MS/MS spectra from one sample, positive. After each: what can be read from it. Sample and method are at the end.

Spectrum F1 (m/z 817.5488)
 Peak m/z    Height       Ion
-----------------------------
 217.1579       122 C15H21O+
 219.1741       701 C15H23O+
 260.1636        47 C16H22NO2+
 346.1757       153 C18H24N3O4+
 564.3421       633 C33H46N3O5+
 632.3312       249 C36H46N3O7+
 688.3936       237 C40H54N3O7+
 744.4557        83 C44H62N3O7+ (C4H11N lost)
 782.5075       279 C48H68N3O6+ (H2O + NH3 lost)
 817.5464       999 C48H73N4O7+ (precursor)
Annotation: C48H73N4O7+; most likely C48H69N3O7 as [M+NH4]+. No structure assigned. Confidence 0.74. tR 5.3 min.
Candidates for C48H69N3O7 [M+NH4]+, with the chance of each: 12% CC(C)(C)c1cc(Cn2c(=O)n(Cc3cc(C(C)(C)C)c(O)c(C(C)(C)C)c3)c(=O)n(C(O)c3cc(C(C)(C)C)c(O)c(C(C)(C)C)c3)c2=O)cc(C(C)(C)C)c1O (in silico); 4% CC(C)(C)c1cc(Cn2c(=O)n(Cc3cc(C(C)(C)C)c(O)c(C(C)(C)C)c3)c(=O)n(Cc3cc(C(C)(C)C)c(O)c(C(C)(C)CO)c3)c2=O)cc(C(C)(C)C)c1O (in silico); 84% something else

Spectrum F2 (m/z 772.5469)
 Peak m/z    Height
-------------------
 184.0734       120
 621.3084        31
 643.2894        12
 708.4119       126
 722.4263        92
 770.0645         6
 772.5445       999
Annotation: Best ion formula, uncertain: C42H79NO9P+. A better scan would help confirm this. tR 4.7 min.

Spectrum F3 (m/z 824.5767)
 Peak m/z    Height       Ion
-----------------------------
 184.0724        30 C5H15NO4P+
 641.5086        85
 765.5003       136 C43H74O9P+ (C3H9N lost)
 784.5809        73
 792.5876        31
 802.5912        32
 806.5641       105 C46H81NO8P+ (H2O lost)
 810.5942        56
 824.5742       999 C46H83NO9P+ (precursor)
Annotation: Tentatively the lipid PC 38:5;O (C46H82NO9P, [M+H]+). Another ion of the same compound would help confirm this. Confidence 0.59. tR 5.3 min.

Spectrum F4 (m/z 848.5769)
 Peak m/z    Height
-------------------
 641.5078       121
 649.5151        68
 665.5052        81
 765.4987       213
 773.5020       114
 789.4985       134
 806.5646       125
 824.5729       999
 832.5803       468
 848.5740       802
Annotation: Best ion formula, uncertain: C46H84NNaO9P+. tR 5.3 min.

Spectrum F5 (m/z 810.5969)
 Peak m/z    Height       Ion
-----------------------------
 184.0727       269 C5H15NO4P+
 784.5817       999 C44H83NO8P+ (C2H2 lost)
 792.5839       136 C46H83NO7P+ (H2O lost)
 802.5910       413
 810.5958       243 C46H85NO8P+ (precursor)
Annotation: C46H85NO8P+; most likely C46H84NO8P as [M+H]+. No structure assigned. Class: Glycerophospholipids. Confidence 0.95. tR 5.2 min.

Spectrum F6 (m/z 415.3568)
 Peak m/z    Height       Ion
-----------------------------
  57.0741        49
 123.0808        96 C8H11O+
 151.0752       999 C9H11O2+
 415.3625       439
Annotation: Best ion formula, uncertain: C28H47O2+. Class: Prenol lipids. Confidence 0.68. tR 5.2 min.
Candidates for C28H46O2 [M+H]+, with the chance of each: 35% CC(C)=CCCC(C)CCCC(C)CCCC1(C)CCc2cc(O)c(C)c(C)c2O1; 11% CC(=CCCC(C)CCCC1(C)CCc2cc(O)c(C)c(C)c2O1)CCCC(C)C; 5% CC(C)=CCCC(C)CCCC(C)CCCC1(C)CCc2c(C)c(O)cc(C)c2O1; 4% CC(=CCCC1(C)CCc2cc(O)c(C)c(C)c2O1)CCCC(C)CCCC(C)C; 4% CC(=CCCC(C)CCCC1(C)CCc2c(C)c(O)cc(C)c2O1)CCCC(C)C; 41% something else

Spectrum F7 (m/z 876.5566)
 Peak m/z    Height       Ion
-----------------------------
 184.0729       170 C5H15NO4P+
 599.5024       579 C39H67O4+
 638.4565        43
 697.5226       117 C40H73O9+
 756.5558        50
 780.5500       583
 782.5652        41
 798.5612       932 C44H81NO9P+ (CH2O4 lost)
 816.5731       999
 859.5305       111 C45H80O13P+ (NH3 lost)
Annotation: Best ion formula, uncertain: C45H83NO13P+. Confidence 0.71. tR 5.2 min.

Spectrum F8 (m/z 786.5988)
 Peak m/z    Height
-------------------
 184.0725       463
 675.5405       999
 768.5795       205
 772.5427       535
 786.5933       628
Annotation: Best ion formula, uncertain: C44H85NO8P+. tR 5.2 min.

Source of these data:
Run type: pooled QC
Dataset: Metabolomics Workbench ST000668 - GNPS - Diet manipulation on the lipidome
